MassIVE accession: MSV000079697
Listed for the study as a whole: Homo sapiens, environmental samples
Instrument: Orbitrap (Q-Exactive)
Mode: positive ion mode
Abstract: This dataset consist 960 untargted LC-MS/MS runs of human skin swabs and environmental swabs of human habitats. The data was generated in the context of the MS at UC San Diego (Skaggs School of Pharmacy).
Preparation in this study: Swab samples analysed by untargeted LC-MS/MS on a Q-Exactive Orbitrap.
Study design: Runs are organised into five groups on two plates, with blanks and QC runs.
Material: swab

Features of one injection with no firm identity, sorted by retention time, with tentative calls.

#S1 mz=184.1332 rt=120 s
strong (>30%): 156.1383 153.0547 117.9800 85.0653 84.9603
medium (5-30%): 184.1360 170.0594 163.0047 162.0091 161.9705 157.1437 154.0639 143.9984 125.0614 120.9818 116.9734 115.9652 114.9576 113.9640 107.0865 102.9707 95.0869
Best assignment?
Ion C10H18NO2+, likely [M+H]+ of C10H17NO2; structure open. Some main peaks are unassigned, so the spectrum may be mixed.

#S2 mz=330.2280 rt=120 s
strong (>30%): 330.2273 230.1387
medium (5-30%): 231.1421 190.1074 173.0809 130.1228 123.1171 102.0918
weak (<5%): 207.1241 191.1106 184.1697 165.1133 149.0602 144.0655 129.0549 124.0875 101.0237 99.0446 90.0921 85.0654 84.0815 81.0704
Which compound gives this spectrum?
Ion C17H32NO5+, likely [M+H]+ of C17H31NO5; structure open. (p = 0.81).
Possible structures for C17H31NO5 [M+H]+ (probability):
- CCOC(=O)CCC(=O)OCCN1C(C)(C)CC(O)CC1(C)C (in silico), p=0.15
- CCOC(=O)CCC(=O)OC(C)N1C(C)(C)CC(O)CC1(C)C, p=0.09
- something else, p=0.76
Assigned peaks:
- m/z 81.0704 C6H9+
- m/z 84.0815 C5H10N+
- m/z 85.0654 C5H9O+
- m/z 99.0446 C5H7O2+
- m/z 101.0237 C4H5O3+
- m/z 102.0918 C5H12NO+
- m/z 123.1171 C9H15+
- m/z 129.0549 C6H9O3+
- m/z 130.1228 C7H16NO+
- m/z 149.0602 C9H9O2+
- m/z 173.0809 C8H13O4+
- m/z 190.1074 C8H16NO4+
- m/z 230.1387 C11H20NO4+
- m/z 330.2273 precursor

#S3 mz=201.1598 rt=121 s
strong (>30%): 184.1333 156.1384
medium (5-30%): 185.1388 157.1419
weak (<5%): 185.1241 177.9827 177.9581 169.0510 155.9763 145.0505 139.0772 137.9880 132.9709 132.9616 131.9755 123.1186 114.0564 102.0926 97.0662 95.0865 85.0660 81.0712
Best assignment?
Ion formula C10H21N2O2+; adduct and structure open. A better scan would help confirm this. (p = 0.96).
Assigned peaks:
- m/z 156.1384 C9H18NO+ (loss of CH3NO)
- m/z 184.1333 C10H18NO2+ (loss of NH3)

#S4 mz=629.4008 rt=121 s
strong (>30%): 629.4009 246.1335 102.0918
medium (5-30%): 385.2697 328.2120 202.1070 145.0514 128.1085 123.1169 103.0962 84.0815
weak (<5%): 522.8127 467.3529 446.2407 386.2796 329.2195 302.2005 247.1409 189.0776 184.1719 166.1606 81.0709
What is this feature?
Best ion formula, uncertain: C32H57N2O10+. (p = 0.60).
Possible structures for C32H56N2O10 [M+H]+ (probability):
- CC1(C)CC(OC(=O)CCC(=O)OCCOC(=O)CCC(=O)OC2CC(C)(C)N(CCO)C(C)(C)C2)CC(C)(C)N1CCO (in silico), p=0.14
- something else, p=0.86
Assigned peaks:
- m/z 84.0815 C5H10N+
- m/z 102.0918 C5H12NO+
- m/z 123.1169 C9H15+
- m/z 202.1070 C9H16NO4+
- m/z 246.1335 C11H20NO5+
- m/z 328.2120 C17H30NO5+
- m/z 385.2697 C20H37N2O5+
- m/z 629.4009 precursor

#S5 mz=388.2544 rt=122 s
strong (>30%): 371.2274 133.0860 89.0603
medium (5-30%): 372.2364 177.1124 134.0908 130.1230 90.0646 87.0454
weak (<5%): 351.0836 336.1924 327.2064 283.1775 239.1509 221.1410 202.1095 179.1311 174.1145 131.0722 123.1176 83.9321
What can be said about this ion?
[M+NH4]+ of C16H34O9, probably Octaethylene glycol, OCCOCCOCCOCCOCCOCCOCCOCCO. Class: Organooxygen compounds. (p = 0.90).
Possible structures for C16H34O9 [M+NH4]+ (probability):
- Octaethylene glycol, OCCOCCOCCOCCOCCOCCOCCOCCO, p=0.90
- something else, p=0.10
Assigned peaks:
- m/z 89.0603 C4H9O2+
- m/z 133.0860 C6H13O3+
- m/z 177.1124 C8H17O4+
- m/z 371.2274 C16H35O9+ (loss of NH3)

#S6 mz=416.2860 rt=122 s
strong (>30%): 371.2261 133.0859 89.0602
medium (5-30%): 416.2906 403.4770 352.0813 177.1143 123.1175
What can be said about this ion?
Best ion formula, uncertain: C18H42NO9+. Class: Organooxygen compounds. (p = 0.84).
Assigned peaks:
- m/z 89.0602 C4H9O2+
- m/z 123.1175 C9H15+
- m/z 133.0859 C6H13O3+
- m/z 177.1143 C11H15NO+•
- m/z 416.2906 precursor

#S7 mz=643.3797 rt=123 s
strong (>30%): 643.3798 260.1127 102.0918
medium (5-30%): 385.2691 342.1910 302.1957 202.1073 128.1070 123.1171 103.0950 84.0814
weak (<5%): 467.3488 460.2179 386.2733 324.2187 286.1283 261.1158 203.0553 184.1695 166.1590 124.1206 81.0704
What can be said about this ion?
Candidate ion formulas, none certain: C32H55N2O11+ (93% of fragment height). By mass alone: 128.1070 C7H14NO+, 123.1171 C9H15+, 102.0918 C5H12NO+, 84.0814 C5H10N+.

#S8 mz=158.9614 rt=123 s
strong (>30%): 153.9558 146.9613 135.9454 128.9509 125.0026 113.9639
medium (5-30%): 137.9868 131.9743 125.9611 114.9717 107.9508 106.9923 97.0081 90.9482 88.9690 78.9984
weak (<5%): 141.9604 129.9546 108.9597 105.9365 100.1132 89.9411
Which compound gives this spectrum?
Reads as inorganic or metal-containing ion. (p = 0.80)

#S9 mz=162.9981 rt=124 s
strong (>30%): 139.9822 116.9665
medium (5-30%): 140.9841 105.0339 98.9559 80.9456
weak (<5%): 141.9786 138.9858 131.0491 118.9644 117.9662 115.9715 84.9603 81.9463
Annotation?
Reads as inorganic or metal-containing ion. (p = 0.80)

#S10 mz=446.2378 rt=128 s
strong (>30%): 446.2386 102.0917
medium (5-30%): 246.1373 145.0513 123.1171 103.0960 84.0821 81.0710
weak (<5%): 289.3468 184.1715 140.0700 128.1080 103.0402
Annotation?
By mass alone: 145.0513 C7H5N4+, 123.1171 C9H15+, 102.0917 C5H12NO+.

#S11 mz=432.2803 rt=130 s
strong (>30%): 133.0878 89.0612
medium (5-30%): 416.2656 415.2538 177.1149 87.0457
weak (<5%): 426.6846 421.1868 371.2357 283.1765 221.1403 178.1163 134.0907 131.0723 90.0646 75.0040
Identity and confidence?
Ion formula C18H42NO10+; adduct and structure open. A better scan would help confirm this.

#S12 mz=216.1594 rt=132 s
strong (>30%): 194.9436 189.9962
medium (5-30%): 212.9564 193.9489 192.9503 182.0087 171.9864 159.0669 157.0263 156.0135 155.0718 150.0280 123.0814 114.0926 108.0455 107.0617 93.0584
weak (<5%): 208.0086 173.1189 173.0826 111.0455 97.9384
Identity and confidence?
Best ion formula, uncertain: C11H22NO3+. Some main peaks are unassigned, so the spectrum may be mixed.

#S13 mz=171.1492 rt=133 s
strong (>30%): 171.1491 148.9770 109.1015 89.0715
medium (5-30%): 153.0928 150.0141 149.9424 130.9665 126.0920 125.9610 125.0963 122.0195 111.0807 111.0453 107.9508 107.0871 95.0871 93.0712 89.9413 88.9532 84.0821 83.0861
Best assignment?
Best ion formula, uncertain: C9H19N2O+.

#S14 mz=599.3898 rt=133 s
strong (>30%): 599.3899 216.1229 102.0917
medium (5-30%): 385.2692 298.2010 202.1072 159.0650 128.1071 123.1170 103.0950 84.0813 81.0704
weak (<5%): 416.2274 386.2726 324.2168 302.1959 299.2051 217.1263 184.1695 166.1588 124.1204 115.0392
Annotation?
Candidate ion formulas, none certain: C31H55N2O9+ (85% of fragment height). By mass alone: 128.1071 C7H14NO+, 123.1170 C9H15+, 102.0917 C5H12NO+, 84.0813 C5H10N+, 81.0704 C6H9+.

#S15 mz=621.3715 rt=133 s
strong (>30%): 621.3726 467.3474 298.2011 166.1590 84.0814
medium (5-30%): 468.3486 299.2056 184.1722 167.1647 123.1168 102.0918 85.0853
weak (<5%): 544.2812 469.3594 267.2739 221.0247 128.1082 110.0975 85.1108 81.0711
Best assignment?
By mass alone: 166.1590 C11H20N+, 123.1168 C9H15+, 102.0918 C5H12NO+, 84.0814 C5H10N+. Commonly read as 84.0814 (lysine or pipecolate immonium), though other structures fit.
